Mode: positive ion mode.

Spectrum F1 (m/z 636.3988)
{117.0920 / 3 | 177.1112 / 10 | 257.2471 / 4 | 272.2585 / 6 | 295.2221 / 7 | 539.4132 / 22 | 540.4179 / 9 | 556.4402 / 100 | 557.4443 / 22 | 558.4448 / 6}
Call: Best ion formula, uncertain: C28H62NO12S+. This scan alone may not settle the call. It comes off at 6.1 min.

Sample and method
Organism or sample type: Homo sapiens
Acquired on: maXis
Preparation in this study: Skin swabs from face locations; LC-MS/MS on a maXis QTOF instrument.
Treatment: Colgate facial cleanser
Time: day 14, 84 hours after use
Material: facial skin swab
Project: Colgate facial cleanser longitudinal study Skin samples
Tags: Facial cleanser, skin, temporal
